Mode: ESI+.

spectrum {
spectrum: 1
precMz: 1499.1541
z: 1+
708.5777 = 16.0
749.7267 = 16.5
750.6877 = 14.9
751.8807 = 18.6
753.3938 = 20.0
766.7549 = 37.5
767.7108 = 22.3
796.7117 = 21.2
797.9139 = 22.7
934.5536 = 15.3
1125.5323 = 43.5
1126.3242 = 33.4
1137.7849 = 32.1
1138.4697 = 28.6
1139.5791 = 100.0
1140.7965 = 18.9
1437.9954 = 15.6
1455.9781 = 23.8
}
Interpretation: Ion formula probably C82H164NO17P2+. The selected precursor is its M+2 isotope peak. Retention time: 57.5 min.

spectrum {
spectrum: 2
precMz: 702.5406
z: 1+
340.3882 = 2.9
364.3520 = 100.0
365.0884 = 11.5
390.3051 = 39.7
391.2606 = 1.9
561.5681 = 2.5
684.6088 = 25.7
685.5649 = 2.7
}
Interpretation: Ion formula probably C39H77NO7P+. This scan alone may not settle the call. Some main peaks are unassigned, so the spectrum may be mixed. Retention time: 57.6 min.

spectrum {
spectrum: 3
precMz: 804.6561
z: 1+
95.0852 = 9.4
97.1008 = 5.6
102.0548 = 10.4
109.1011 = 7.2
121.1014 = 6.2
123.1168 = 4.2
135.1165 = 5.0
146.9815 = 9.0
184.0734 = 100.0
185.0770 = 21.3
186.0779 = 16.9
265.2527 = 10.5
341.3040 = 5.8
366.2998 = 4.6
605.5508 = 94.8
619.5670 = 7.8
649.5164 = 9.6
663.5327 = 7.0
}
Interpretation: Low-mass fragments fit 121.1014 C9H13+, 109.1011 C8H13+, 102.0548 C4H8NO2+, 97.1008 C7H13+, 95.0852 C7H11+. Retention time: 57.6 min.

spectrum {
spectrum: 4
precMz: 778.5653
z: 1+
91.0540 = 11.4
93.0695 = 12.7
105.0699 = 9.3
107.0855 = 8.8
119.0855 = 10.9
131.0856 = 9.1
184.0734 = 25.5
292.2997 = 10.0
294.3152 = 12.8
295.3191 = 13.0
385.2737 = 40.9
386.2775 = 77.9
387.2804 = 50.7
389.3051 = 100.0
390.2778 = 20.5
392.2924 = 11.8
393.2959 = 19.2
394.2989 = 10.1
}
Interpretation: Low-mass fragments fit 131.0856 C10H11+, 119.0855 C9H11+, 105.0699 C8H9+, 93.0695 C7H9+, 91.0540 C7H7+. Retention time: 57.7 min.

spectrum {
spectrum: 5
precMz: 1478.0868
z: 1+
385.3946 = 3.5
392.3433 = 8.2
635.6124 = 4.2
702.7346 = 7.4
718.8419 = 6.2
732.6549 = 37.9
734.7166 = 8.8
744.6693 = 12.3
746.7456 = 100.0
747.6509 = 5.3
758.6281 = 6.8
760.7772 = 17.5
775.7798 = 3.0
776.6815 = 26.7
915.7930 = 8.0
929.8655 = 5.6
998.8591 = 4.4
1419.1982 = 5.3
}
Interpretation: Ion formula probably C82H156N2NaO14P2+. Another ion of the same compound would help confirm this. Some main peaks are unassigned, so the spectrum may be mixed. Retention time: 57.7 min.

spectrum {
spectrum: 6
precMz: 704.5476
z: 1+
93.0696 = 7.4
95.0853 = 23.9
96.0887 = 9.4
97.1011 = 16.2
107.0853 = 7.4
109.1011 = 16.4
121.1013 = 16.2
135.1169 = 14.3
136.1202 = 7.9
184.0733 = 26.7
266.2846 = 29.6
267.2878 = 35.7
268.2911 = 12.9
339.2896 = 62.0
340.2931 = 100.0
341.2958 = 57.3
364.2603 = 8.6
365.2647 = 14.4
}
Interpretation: Ion formula probably C39H77NO7P+. The selected precursor is its M+2 isotope peak. Estimated probability 0.59. Retention time: 57.7 min.

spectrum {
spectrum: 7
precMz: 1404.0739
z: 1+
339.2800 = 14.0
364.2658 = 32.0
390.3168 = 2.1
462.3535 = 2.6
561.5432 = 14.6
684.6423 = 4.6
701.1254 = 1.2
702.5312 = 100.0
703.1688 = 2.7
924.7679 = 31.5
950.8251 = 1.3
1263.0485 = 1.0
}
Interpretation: Ion formula C78H153N2O14P2+; adduct and structure open. Another ion of the same compound would help confirm this. Some main peaks are unassigned, so the spectrum may be mixed. Retention time: 57.7 min.

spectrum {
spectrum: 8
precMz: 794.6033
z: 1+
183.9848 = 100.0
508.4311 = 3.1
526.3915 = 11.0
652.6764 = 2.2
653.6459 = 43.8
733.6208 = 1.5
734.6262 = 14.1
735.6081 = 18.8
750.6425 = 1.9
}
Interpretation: Ion formula probably C46H85NO7P+. Some main peaks are unassigned, so the spectrum may be mixed. Retention time: 57.7 min.

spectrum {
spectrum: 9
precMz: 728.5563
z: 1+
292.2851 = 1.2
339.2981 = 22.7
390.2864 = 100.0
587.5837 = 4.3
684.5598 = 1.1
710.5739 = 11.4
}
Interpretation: Ion formula probably C41H79NO7P+. Retention time: 57.8 min.

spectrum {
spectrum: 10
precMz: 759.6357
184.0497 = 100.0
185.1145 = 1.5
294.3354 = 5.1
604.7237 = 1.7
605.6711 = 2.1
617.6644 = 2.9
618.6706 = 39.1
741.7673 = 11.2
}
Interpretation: Probably PE-Cer 41:1;O2, C43H87N2O6P, as [M+H]+. This scan alone may not settle the call. Estimated probability 0.80. Retention time: 58.0 min.

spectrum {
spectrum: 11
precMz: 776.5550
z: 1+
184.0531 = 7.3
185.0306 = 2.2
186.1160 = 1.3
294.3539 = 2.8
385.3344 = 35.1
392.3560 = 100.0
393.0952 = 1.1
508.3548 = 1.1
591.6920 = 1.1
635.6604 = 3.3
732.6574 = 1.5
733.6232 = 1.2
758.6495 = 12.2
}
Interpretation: Ion formula probably C45H79NO7P+. Estimated probability 0.60. Retention time: 58.1 min.

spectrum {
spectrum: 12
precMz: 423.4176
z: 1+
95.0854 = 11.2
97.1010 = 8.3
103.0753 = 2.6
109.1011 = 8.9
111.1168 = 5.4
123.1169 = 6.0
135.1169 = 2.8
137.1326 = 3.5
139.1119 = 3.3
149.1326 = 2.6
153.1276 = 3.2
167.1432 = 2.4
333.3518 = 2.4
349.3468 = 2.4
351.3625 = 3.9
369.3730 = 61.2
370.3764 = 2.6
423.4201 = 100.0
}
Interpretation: Tentative formulas, best first: C28H55O2+ (96% of fragment height). If right, neutral C28H54O2, [M+H]+. Under C28H55O2+: main product ions: 369.3730 C24H49O2+, 109.1011 C8H13+, 95.0854 C7H11+. Retention time: 58.1 min.

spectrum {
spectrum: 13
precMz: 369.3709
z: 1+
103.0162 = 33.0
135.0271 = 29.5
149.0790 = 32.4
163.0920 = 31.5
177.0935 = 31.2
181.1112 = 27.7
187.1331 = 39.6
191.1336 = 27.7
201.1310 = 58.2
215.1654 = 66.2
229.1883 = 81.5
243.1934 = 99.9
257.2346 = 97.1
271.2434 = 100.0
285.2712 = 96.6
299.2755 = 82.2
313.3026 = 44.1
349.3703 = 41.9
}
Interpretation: Ion formula probably C24H49O2+. This scan alone may not settle the call. Some main peaks are unassigned, so the spectrum may be mixed. Retention time: 58.1 min.

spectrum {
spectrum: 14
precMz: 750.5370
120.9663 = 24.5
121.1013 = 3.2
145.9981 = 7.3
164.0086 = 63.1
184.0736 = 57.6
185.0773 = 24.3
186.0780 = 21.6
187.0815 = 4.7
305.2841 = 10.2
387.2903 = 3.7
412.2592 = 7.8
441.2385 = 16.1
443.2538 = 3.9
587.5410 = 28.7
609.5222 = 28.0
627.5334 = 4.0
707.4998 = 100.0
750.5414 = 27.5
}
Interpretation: Ion formula probably C41H78NNaO7P+. Likely class: Glycerophospholipids. This scan alone may not settle the call. Estimated probability 0.84. Retention time: 58.1 min.

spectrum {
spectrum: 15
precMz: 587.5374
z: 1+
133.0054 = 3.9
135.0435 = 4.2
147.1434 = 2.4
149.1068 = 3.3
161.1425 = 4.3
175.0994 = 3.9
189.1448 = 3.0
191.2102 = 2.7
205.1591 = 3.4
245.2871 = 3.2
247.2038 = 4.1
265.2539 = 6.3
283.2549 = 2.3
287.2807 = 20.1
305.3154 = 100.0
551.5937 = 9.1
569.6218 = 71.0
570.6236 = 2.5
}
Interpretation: Ion formula probably C39H71O3+. This scan alone may not settle the call. Some main peaks are unassigned, so the spectrum may be mixed. Retention time: 58.2 min.

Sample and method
Organism or sample type: Homo sapiens
Acquired on: LTQ Orbitrap Velos
Time: 3 hours
Method: lipidomics, positive mode
Treatment: MERS-CoV expressing RFP infection
Material: Calu-3 2B4 cells
Title: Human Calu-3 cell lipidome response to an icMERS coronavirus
